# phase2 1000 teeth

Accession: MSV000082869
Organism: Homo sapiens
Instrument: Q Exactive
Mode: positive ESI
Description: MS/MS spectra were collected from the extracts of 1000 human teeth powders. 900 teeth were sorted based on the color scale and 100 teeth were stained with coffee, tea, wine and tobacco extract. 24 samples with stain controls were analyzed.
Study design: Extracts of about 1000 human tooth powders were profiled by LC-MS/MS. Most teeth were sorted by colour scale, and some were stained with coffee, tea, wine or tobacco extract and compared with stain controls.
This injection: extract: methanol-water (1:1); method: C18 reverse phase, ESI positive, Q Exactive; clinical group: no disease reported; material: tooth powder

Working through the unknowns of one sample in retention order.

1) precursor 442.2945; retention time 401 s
165.0783 29
166.0860 86 C9H12NO2+
180.0653 616 C9H10NO3+
288.1223 66 C16H18NO4+
292.1900 368 C17H26NO3+
315.1455 74 C18H21NO4+•
330.1693 78 C19H24NO4+
427.2710 30
442.2946 999 C27H40NO4+ (precursor)
Assignment: Likely formula C27H39NO4 ([M+H]+, ion C27H40NO4+). (p = 0.74).
Ranked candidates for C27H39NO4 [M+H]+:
CCC(C)(C)c1ccc(OCCCN2C(=O)CC(C)=C(C(C)=O)C2=O)c(C(C)(C)CC)c1, p=35%
other, p=65%

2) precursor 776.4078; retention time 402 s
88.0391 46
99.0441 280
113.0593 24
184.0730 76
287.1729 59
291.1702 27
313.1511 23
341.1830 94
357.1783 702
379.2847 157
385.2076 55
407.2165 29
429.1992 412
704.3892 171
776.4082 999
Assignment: Low-mass fragments fit 99.0441 C5H7O2+, 88.0391 C3H6NO2+. Formula: undetermined. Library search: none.

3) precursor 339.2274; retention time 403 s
79.0543 31
81.0699 54 C6H9+
91.0541 41 C7H7+
102.0548 80 C4H8NO2+
105.0697 59 C8H9+
119.0854 65 C9H11+
128.0704 65 C6H10NO2+
133.1010 127 C10H13+
147.1166 57 C11H15+
159.1167 61 C12H15+
161.1323 505 C12H17+
202.1223 106
204.1381 606 C13H18NO+
247.1437 221
265.1542 188 C14H21N2O3+ (loss of C4H10O)
293.1852 999 C16H25N2O3+ (loss of C2H6O)
339.2275 41 C18H31N2O4+ (precursor)
Assignment: Likely formula C18H30N2O4 ([M+H]+, ion C18H31N2O4+). (p = 0.72)

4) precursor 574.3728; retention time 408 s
81.0699 71 C6H9+
99.0439 184 C5H7O2+
109.1009 32
123.0804 40
123.1165 704 C9H15+
143.0700 48 C7H11O3+
151.1115 218 C10H15O+
164.0703 497 C9H10NO2+
209.1532 37
221.1533 100 C14H21O2+
267.1583 73 C15H23O4+
276.1227 38
276.1949 999 C17H26NO2+
311.1840 39
444.2399 31
462.2477 241 C25H36NO7+
574.3728 654 C33H52NO7+ (precursor)
Assignment: Likely formula C33H51NO7 ([M+H]+, ion C33H52NO7+). (p = 0.72)

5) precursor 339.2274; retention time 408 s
79.0543 31
81.0699 53 C6H9+
90.0548 32
91.0541 38
102.0548 75 C4H8NO2+
105.0698 56 C8H9+
119.0854 64 C9H11+
128.0704 63 C6H10NO2+
133.1010 128 C10H13+
147.1166 52 C11H15+
159.1167 59 C12H15+
161.1323 473 C12H17+
202.1223 110
204.1381 647 C13H18NO+
247.1437 243
265.1542 198 C14H21N2O3+ (loss of C4H10O)
293.1852 999 C16H25N2O3+ (loss of C2H6O)
339.2271 37 C18H31N2O4+ (precursor)
Assignment: Likely formula C18H30N2O4 ([M+H]+, ion C18H31N2O4+). (p = 0.72)

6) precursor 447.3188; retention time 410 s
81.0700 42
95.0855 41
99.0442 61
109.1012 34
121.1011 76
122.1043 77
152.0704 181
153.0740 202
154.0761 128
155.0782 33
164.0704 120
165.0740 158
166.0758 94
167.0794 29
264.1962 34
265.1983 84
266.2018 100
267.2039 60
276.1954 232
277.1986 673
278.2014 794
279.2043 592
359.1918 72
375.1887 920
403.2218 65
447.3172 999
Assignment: Low-mass fragments fit 152.0704 C8H10NO2+, 121.1011 C9H13+, 99.0442 C5H7O2+. Formula: undetermined. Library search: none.

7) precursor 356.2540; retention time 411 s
102.0548 65 C4H8NO2+
105.0698 31
119.0853 32
128.0703 57 C6H10NO2+
133.1010 85 C10H13+
161.1323 413 C12H17+
204.1381 111
228.9731 199
243.9964 565
293.1852 999 C16H25N2O3+ (loss of C2H9NO)
339.2275 141 C18H31N2O4+ (loss of NH3)
Assignment: Best ion formula, uncertain: C18H34N3O4+. (p = 0.85)

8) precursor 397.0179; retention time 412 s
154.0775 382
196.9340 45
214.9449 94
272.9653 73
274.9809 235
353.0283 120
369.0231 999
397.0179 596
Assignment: Losses from the precursor: CO to 369.0231, CO2 to 353.0283. Tentative formulas, best first: C16H15BrFN2O4+ 0.09. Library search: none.

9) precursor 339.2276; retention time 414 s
79.0542 31
81.0699 60 C6H9+
83.0855 262 C6H11+
85.1011 72 C6H13+
87.0440 626 C4H7O2+
90.0548 31
91.0540 35
97.1010 627 C7H13+
102.0548 70 C4H8NO2+
105.0697 55 C8H9+
111.1166 399 C8H15+
119.0853 66 C9H11+
125.1323 37
128.0704 64 C6H10NO2+
133.1009 132 C10H13+
147.1165 60 C11H15+
159.1166 62 C12H15+
161.1322 460 C12H17+
202.1222 126
204.1380 674 C13H18NO+
247.1436 264
265.1541 211 C14H21N2O3+ (loss of C4H10O)
293.1851 999 C16H25N2O3+ (loss of C2H6O)
339.2257 37 C18H31N2O4+ (precursor)
Assignment: Best ion formula, uncertain: C18H31N2O4+. (p = 0.78)

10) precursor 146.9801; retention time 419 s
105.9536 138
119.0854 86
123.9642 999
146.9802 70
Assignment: Likely inorganic or metal-containing ion. (p = 0.65)

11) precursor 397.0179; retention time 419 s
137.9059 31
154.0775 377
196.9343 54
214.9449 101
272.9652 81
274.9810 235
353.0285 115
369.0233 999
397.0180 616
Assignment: Losses from the precursor: CO to 369.0233, CO2 to 353.0285. Tentative formulas, best first: C16H15BrFN2O4+ 0.09. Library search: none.

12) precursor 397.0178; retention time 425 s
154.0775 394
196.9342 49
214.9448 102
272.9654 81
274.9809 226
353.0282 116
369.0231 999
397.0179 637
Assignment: Losses from the precursor: CO to 369.0231, CO2 to 353.0282. Tentative formulas, best first: C16H15BrFN2O4+ 0.09. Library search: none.

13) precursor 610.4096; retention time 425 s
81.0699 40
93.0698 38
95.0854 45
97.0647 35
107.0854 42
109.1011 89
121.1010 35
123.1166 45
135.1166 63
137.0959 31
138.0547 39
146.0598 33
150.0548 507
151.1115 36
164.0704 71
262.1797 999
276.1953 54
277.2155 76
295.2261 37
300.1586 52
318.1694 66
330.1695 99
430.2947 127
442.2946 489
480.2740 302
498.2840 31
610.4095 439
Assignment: Tentative formulas, best first: C37H56NO6+ 0.57. If C37H56NO6+: main product ions: 480.2740 C29H38NO5+, 442.2946 C27H40NO4+, 430.2947 C26H40NO4+, 330.1695 C19H24NO4+, 318.1694 C18H24NO4+, 300.1586 C18H22NO3+, 277.2155 C18H29O2+, 276.1953 C17H26NO2+, 262.1797 C16H24NO2+, 164.0704 C9H10NO2+, 150.0548 C8H8NO2+, 135.1166 C10H15+, 123.1166 C9H15+, 109.1011 C8H13+, 107.0854 C8H11+, 95.0854 C7H11+, 81.0699 C6H9+. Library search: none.

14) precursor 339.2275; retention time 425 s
79.0543 37
81.0699 54 C6H9+
90.0548 32
91.0540 38
102.0548 66 C4H8NO2+
105.0697 48 C8H9+
119.0854 65 C9H11+
128.0704 57 C6H10NO2+
133.1009 119 C10H13+
147.1166 58 C11H15+
159.1167 58 C12H15+
161.1323 425 C12H17+
202.1223 117
204.1380 688 C13H18NO+
247.1436 258
265.1541 216 C14H21N2O3+ (loss of C4H10O)
293.1852 999 C16H25N2O3+ (loss of C2H6O)
339.2272 38 C18H31N2O4+ (precursor)
Assignment: Likely formula C18H30N2O4 ([M+H]+, ion C18H31N2O4+). (p = 0.72)

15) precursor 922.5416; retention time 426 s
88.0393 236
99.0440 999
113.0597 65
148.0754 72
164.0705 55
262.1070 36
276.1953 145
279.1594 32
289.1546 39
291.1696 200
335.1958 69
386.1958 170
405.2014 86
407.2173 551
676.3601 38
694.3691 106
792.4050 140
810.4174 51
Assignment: Low-mass fragments fit 113.0597 C6H9O2+, 99.0440 C5H7O2+, 88.0393 C3H6NO2+. Formula: undetermined. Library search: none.
